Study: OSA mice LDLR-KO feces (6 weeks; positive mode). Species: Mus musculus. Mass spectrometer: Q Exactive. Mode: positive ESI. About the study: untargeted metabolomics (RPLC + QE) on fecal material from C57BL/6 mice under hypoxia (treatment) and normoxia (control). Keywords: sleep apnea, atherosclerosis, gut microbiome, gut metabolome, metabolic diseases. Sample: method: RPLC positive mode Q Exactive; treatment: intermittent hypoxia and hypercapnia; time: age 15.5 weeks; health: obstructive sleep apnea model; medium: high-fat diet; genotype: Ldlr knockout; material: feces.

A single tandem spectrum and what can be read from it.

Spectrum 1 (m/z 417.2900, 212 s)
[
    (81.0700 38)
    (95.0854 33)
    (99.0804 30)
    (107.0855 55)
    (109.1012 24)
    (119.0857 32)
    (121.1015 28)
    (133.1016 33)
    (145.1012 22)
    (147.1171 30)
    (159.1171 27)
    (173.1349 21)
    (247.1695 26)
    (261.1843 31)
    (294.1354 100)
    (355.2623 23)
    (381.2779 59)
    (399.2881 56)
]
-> Low-mass fragments fit 159.1171 C12H15+, 147.1171 C11H15+, 145.1012 C11H13+, 133.1016 C10H13+, 121.1015 C9H13+, 119.0857 C9H11+, 109.1012 C8H13+, 107.0855 C8H11+, 95.0854 C7H11+, 81.0700 C6H9+. Formula: undetermined. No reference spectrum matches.
